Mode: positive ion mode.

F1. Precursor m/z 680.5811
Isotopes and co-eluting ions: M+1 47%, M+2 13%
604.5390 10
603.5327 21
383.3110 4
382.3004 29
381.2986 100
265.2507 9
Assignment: C41H78NO6+; most likely C41H74O6 as [M+NH4]+. No structure assigned. Class: Glycerolipids. Retention 6.1 min. Collision energy 20.
Fragment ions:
m/z 381.2986 C23H41O4+
m/z 603.5327 C39H71O4+ (loss of C2H7NO2)

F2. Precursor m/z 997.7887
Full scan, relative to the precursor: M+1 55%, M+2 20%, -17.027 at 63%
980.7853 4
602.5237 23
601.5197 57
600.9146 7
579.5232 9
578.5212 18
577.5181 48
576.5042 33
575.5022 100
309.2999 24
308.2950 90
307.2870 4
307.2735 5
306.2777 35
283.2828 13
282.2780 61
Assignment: C57H108N2O9P+; most likely C57H104NO9P as [M+NH4]+. No structure assigned. The selected precursor is its M+2 isotope peak. Retention 6.2 min. Collision energy 20.

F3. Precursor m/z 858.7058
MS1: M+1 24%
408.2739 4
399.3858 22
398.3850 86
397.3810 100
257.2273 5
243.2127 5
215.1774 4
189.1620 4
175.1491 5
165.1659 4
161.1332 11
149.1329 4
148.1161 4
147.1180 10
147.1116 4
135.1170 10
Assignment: [M+NH4]+ of C53H90O7; a weak lead is CCCCCCC=CCC=CCCCCCCC(=O)OCC1OC(OC2CCC3(C)C(=CCC4C3CCC3(C)C(C(C)CCC(CC)C(C)C)CCC43)C2)C(O)C(O)C1O or something close to it. Class: Steroids and steroid derivatives. The selected precursor is its M+2 isotope peak. Retention 6.2 min. Collision energy 20.

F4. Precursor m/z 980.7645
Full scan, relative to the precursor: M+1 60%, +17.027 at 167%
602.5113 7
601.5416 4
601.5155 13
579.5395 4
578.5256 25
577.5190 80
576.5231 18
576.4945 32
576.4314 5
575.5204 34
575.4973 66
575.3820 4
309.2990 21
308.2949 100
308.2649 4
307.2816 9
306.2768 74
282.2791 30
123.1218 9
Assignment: [M+H]+ of C57H106NO9P; a weak lead is CCCC=CCC=CCCCCCCCC(=O)OC(COC(=O)CCCCCCCCCCCCCCCCC)COP(=O)(O)OCCNC(=O)CCCCCCCCCC=CCCCCCC or something close to it. Class: Glycerophospholipids. Retention 6.2 min. Collision energy 20.
Structure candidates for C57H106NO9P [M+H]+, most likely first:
CCCCCC=CCC=CCCCCCCCC(=O)NCCOP(=O)(O)OCC(COC(=O)CCCCCCCCCCCCCCC)OC(=O)CCCCCCCC=CCCCCCCCC (0.09)
CCCC=CCC=CCCCCCCCC(=O)OC(COC(=O)CCCCCCCCCCCCCCCCC)COP(=O)(O)OCCNC(=O)CCCCCCCCCC=CCCCCCC (0.06)
none of these (0.85)
Fragment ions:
m/z 282.2791 C18H36NO+
m/z 308.2949 C20H38NO+
m/z 577.5190 C37H69O4+
m/z 578.5256 C33H73NO4P+
m/z 601.5155 C39H69O4+
m/z 601.5416 C36H73O6+

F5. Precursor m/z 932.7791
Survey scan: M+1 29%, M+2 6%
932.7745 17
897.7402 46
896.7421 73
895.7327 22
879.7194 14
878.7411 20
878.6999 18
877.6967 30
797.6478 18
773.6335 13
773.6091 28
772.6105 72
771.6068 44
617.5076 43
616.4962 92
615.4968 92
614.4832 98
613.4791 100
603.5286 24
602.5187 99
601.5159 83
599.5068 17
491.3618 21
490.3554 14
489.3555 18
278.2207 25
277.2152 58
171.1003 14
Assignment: The ion is C57H104NO8+. Class: Glycerolipids. The selected precursor is its M+2 isotope peak. Retention 6.2 min. Collision energy 20.

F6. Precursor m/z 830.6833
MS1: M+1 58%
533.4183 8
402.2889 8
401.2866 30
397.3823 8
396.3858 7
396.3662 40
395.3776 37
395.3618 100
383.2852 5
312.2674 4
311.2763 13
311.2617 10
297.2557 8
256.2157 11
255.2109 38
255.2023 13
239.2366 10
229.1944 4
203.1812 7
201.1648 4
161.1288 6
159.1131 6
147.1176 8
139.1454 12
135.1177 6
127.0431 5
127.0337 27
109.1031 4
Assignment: The ion is C51H92NO7+. A better scan would help confirm this. Retention 6.3 min. Collision energy 20.

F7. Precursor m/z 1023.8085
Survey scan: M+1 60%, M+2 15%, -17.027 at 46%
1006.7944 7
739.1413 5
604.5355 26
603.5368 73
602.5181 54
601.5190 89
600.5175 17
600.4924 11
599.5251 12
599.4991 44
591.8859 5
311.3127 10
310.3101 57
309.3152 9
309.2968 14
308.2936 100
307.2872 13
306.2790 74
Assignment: [M+NH4]+ of C59H108NO9P; a weak lead is CCCCC=CCCCCCCCC(=O)OC(COC(=O)CCCCCCCCCCCC=CCC=CCCCCC)COP(=O)(O)OCCNC(=O)CCCCCCCC=CCCCCCCCC or something close to it. Retention 6.3 min. Collision energy 20.
Fragment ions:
m/z 306.2790 C20H36NO+
m/z 308.2936 C20H38NO+
m/z 309.3152 C21H41O+
m/z 310.3101 C20H40NO+
m/z 600.5175 C35H70NO6+

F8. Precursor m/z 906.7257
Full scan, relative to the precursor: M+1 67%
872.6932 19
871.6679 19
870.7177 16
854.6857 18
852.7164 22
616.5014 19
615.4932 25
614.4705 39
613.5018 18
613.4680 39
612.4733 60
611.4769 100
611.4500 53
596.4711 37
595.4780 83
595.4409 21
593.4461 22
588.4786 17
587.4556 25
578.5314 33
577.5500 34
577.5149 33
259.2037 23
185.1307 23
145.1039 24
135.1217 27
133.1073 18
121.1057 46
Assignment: No annotation. Retention 6.3 min. Collision energy 20.

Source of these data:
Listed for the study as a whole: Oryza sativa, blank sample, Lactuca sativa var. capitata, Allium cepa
Acquired on: Waters Xevo G2 Q-Tof
Run details: cultivar: Enrei; tissue: seed; organism: Glycine max
Title: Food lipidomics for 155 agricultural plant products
